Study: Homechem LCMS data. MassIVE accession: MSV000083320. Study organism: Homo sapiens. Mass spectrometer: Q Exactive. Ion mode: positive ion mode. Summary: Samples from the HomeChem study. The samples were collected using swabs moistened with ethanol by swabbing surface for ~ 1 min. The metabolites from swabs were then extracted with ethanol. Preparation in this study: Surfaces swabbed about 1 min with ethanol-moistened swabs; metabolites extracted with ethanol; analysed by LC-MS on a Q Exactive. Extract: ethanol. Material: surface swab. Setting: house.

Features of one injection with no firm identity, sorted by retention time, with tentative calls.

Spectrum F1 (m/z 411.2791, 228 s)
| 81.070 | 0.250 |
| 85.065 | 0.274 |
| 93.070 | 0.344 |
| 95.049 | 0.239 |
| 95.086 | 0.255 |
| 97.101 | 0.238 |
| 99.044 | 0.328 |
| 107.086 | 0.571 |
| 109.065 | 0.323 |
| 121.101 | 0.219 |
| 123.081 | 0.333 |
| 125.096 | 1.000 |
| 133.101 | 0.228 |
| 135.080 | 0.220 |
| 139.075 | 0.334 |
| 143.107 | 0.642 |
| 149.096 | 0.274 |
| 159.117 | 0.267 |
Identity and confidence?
Low-mass fragments fit 159.117 C12H15+, 149.096 C10H13O+, 143.107 C8H15O2+, 109.065 C7H9O+, 107.086 C8H11+, 99.044 C5H7O2+, 97.101 C7H13+, 95.086 C7H11+, 95.049 C6H7O+, 93.070 C7H9+, 85.065 C5H9O+, 81.070 C6H9+.

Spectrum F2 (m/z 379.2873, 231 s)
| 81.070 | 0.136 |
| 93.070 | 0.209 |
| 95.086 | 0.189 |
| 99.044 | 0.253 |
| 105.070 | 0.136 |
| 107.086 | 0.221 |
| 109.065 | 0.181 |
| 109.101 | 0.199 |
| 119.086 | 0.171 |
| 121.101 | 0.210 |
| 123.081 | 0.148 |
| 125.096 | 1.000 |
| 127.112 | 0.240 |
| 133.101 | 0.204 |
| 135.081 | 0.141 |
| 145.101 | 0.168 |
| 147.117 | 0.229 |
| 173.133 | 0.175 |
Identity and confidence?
Ranked ion formulas (unconfirmed): C20H43O4S+ 0.86. The first would be C20H42O4S as [M+H]+. Under C20H43O4S+: fragment formulas: 173.133 C13H17+, 147.117 C11H15+, 145.101 C11H13+, 127.112 C8H15O+, 119.086 C9H11+, 109.101 C8H13+, 109.065 C7H9O+, 107.086 C8H11+, 105.070 C8H9+, 99.044 C5H7O2+, 95.086 C7H11+, 93.070 C7H9+, 81.070 C6H9+.

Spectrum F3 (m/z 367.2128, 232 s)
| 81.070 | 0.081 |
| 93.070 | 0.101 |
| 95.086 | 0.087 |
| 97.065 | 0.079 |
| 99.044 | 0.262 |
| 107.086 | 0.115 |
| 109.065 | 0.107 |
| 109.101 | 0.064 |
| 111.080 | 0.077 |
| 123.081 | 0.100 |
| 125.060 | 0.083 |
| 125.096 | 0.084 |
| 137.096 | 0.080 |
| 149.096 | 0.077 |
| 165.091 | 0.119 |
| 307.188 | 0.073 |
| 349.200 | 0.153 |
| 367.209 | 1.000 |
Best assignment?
Low-mass fragments fit 149.096 C10H13O+, 137.096 C9H13O+, 125.060 C7H9O2+, 111.080 C7H11O+, 109.101 C8H13+, 109.065 C7H9O+, 107.086 C8H11+, 99.044 C5H7O2+, 97.065 C6H9O+, 95.086 C7H11+, 93.070 C7H9+, 81.070 C6H9+.

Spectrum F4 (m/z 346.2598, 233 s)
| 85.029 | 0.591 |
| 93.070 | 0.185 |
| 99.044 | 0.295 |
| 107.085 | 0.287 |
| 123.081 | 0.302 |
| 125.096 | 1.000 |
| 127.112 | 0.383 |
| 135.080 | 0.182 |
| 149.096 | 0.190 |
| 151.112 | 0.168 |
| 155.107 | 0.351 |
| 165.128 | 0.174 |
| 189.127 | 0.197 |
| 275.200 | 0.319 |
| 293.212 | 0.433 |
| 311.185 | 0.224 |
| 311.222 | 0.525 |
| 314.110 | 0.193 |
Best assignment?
Likely formula C18H32O5 ([M+NH4]+, ion C18H36NO5+). Estimated probability 0.86.
Peak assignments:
- 85.029 C4H5O2+
- 93.070 C7H9+
- 99.044 C5H7O2+
- 107.085 C8H11+
- 127.112 C8H15O+
- 149.096 C10H13O+
- 151.112 C10H15O+
- 155.107 C9H15O2+
- 165.128 C11H17O+
- 189.127 C13H17O+
- 275.200 C18H27O2+ (loss of H9NO3)
- 293.212 C18H29O3+ (loss of 2 H2O + NH3)
- 311.222 C18H31O4+ (loss of H2O + NH3)

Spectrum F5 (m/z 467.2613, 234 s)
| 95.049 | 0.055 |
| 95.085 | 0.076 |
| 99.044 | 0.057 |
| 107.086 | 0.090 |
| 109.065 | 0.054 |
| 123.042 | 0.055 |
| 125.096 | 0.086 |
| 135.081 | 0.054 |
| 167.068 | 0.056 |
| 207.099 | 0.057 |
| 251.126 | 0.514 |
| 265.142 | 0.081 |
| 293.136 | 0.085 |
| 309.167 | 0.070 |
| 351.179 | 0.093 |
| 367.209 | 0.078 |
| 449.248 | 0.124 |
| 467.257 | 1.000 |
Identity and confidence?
Low-mass fragments fit 109.065 C7H9O+, 107.086 C8H11+, 99.044 C5H7O2+, 95.085 C7H11+, 95.049 C6H7O+. Ranked ion formulas (unconfirmed): C23H40NaO8+ 0.23.

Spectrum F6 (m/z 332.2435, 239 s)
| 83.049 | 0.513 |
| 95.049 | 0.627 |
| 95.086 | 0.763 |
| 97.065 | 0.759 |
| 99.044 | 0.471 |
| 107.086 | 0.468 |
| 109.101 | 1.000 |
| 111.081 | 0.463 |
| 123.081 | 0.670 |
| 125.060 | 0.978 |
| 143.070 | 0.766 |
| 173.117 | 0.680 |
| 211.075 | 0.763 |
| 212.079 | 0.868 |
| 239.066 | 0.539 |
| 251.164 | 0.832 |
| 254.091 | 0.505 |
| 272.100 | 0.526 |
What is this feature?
Ion formula probably C17H34NO5+. Estimated probability 0.51.
Peak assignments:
- 83.049 C5H7O+
- 95.049 C6H7O+
- 95.086 C7H11+
- 97.065 C6H9O+
- 99.044 C5H7O2+
- 107.086 C8H11+
- 109.101 C8H13+
- 111.081 C7H11O+
- 125.060 C7H9O2+
- 143.070 C7H11O3+
- 173.117 C9H17O3+
- 251.164 C15H23O3+ (loss of C2H11NO2)

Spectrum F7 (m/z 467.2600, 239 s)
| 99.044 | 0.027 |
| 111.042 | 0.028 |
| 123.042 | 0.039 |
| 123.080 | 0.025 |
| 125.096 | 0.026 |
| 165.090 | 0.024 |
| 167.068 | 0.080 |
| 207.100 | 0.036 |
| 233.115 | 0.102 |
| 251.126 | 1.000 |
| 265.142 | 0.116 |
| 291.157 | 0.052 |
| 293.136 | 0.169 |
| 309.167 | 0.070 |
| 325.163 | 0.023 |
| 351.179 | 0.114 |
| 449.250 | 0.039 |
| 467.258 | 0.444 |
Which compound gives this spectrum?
Ion formula probably C23H40NaO8+. This scan alone may not settle the call. Estimated probability 0.67.
Peak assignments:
- 167.068 C7H12NaO3+
- 233.115 C12H18NaO3+
- 251.126 C12H20NaO4+
- 265.142 C13H22NaO4+
- 291.157 C15H24NaO4+
- 293.136 C14H22NaO5+
- 309.167 C15H26NaO5+
- 351.179 C17H28NaO6+
- 467.258 precursor

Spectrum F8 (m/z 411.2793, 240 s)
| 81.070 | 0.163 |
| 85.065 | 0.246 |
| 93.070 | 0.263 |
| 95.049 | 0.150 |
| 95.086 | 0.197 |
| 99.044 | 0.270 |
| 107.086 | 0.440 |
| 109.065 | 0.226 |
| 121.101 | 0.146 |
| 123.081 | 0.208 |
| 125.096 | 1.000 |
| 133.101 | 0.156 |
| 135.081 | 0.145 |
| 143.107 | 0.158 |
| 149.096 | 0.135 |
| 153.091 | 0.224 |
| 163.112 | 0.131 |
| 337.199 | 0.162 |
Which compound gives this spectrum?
Low-mass fragments fit 163.112 C11H15O+, 149.096 C10H13O+, 143.107 C8H15O2+, 109.065 C7H9O+, 107.086 C8H11+, 99.044 C5H7O2+, 95.086 C7H11+, 95.049 C6H7O+, 93.070 C7H9+, 85.065 C5H9O+, 81.070 C6H9+.

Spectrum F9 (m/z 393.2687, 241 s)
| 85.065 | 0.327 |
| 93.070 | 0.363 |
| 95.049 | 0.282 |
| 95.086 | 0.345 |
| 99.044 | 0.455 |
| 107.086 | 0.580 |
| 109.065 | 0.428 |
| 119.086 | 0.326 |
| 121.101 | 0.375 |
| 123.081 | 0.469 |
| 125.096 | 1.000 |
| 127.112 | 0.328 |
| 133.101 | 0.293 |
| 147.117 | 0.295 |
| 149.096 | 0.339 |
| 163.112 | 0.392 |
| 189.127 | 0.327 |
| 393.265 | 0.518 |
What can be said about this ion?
Ranked ion formulas (unconfirmed): C20H41O5S+ 0.60. The first would be C20H40O5S as [M+H]+. Under C20H41O5S+: fragment formulas: 189.127 C13H17O+, 163.112 C11H15O+, 149.096 C10H13O+, 147.117 C11H15+, 127.112 C8H15O+, 119.086 C9H11+, 109.065 C7H9O+, 107.086 C8H11+, 99.044 C5H7O2+, 95.086 C7H11+, 95.049 C6H7O+, 93.070 C7H9+, 85.065 C5H9O+.

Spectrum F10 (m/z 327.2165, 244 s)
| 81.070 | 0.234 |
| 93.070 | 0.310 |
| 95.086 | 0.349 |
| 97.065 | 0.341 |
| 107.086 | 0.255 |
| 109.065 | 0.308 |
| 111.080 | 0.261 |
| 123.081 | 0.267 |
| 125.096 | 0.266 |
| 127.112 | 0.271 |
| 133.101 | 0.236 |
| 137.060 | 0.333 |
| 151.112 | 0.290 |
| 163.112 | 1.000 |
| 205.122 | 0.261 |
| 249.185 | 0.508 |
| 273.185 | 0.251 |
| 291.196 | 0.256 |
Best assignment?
Likely formula C18H30O5 ([M+H]+, ion C18H31O5+). Estimated probability 0.83.
Peak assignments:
- 81.070 C6H9+
- 93.070 C7H9+
- 95.086 C7H11+
- 97.065 C6H9O+
- 107.086 C8H11+
- 109.065 C7H9O+
- 111.080 C7H11O+
- 127.112 C8H15O+
- 137.060 C8H9O2+
- 151.112 C10H15O+
- 163.112 C11H15O+
- 249.185 C16H25O2+ (loss of C2H6O3)
- 273.185 C18H25O2+ (loss of 3 H2O)
- 291.196 C18H27O3+ (loss of 2 H2O)

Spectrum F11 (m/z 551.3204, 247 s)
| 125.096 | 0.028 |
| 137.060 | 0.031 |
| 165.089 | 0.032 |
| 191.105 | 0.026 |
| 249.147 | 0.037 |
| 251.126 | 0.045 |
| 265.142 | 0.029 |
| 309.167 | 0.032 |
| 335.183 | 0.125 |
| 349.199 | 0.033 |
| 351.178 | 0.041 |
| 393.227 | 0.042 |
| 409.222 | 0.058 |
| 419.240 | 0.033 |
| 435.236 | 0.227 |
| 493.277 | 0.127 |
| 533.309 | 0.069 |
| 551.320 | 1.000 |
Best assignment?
Ion formula probably C28H48NaO9+. Estimated probability 0.57.
Peak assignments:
- 137.060 C8H9O2+
- 165.089 C8H14NaO2+
- 191.105 C10H16NaO2+
- 249.147 C13H22NaO3+
- 251.126 C12H20NaO4+
- 265.142 C13H22NaO4+
- 309.167 C15H26NaO5+
- 335.183 C17H28NaO5+
- 349.199 C18H30NaO5+
- 351.178 C17H28NaO6+
- 409.222 C22H33O7+
- 419.240 C22H36NaO6+
- 435.236 C22H36NaO7+
- 493.277 C25H42NaO8+ (loss of C3H6O)
- 533.309 C28H46NaO8+ (loss of H2O)
- 551.320 precursor

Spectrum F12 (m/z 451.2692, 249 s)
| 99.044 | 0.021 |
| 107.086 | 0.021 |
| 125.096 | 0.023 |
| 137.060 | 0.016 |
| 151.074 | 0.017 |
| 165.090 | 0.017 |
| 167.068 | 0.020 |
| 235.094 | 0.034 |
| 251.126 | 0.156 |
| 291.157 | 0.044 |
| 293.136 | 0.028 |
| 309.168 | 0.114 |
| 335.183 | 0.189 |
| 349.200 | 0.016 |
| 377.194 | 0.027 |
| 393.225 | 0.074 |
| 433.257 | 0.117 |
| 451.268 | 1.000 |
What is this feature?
Low-mass fragments fit 107.086 C8H11+, 99.044 C5H7O2+. Ranked ion formulas (unconfirmed): C23H40NaO7+ 0.32.

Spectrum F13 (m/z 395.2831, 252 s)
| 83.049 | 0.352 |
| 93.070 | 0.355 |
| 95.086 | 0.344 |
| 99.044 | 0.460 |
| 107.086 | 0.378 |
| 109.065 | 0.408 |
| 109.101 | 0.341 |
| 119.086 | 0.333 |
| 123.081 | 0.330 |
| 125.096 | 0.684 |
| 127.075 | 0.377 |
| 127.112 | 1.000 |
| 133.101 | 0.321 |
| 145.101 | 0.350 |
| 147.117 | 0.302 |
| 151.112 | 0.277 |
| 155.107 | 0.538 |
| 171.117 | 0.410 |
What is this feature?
Low-mass fragments fit 171.117 C13H15+, 155.107 C9H15O2+, 151.112 C10H15O+, 147.117 C11H15+, 145.101 C11H13+, 127.112 C8H15O+, 127.075 C7H11O2+, 119.086 C9H11+, 109.101 C8H13+, 109.065 C7H9O+, 107.086 C8H11+, 99.044 C5H7O2+, 95.086 C7H11+, 93.070 C7H9+, 83.049 C5H7O+. Ranked ion formulas (unconfirmed): C20H43O5S+ 0.33.

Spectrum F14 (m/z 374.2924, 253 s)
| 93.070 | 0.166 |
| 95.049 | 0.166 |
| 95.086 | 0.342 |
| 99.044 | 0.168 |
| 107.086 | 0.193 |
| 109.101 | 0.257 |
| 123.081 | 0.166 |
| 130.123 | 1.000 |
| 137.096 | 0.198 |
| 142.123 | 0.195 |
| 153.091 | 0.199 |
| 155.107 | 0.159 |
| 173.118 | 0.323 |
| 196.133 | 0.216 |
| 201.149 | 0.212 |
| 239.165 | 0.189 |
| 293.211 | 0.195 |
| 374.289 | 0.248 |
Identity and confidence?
Ion formula probably C20H40NO5+. This scan alone may not settle the call. Estimated probability 0.60.
Peak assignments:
- 93.070 C7H9+
- 95.049 C6H7O+
- 95.086 C7H11+
- 99.044 C5H7O2+
- 107.086 C8H11+
- 109.101 C8H13+
- 130.123 C7H16NO+
- 137.096 C9H13O+
- 142.123 C8H16NO+
- 153.091 C9H13O2+
- 155.107 C9H15O2+
- 173.118 C9H17O3+
- 196.133 C11H18NO2+
- 201.149 C11H21O3+
- 293.211 C18H29O3+ (loss of C2H11NO2)
- 374.289 precursor

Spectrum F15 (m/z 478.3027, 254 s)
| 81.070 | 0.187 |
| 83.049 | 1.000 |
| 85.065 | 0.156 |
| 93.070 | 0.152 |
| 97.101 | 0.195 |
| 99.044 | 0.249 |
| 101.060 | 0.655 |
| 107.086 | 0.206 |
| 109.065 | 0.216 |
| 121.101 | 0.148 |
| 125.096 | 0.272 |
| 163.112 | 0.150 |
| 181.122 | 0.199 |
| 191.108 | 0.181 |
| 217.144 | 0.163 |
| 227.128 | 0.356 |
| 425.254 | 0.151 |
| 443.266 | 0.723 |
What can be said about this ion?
Ion formula probably C23H44NO9+. Estimated probability 0.85.
Peak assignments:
- 81.070 C6H9+
- 83.049 C5H7O+
- 85.065 C5H9O+
- 93.070 C7H9+
- 97.101 C7H13+
- 99.044 C5H7O2+
- 101.060 C5H9O2+
- 107.086 C8H11+
- 109.065 C7H9O+
- 163.112 C11H15O+
- 181.122 C11H17O2+
- 217.144 C11H21O4+
- 227.128 C12H19O4+
- 425.254 C23H37O7+ (loss of 2 H2O + NH3)
- 443.266 C23H39O8+ (loss of H2O + NH3)
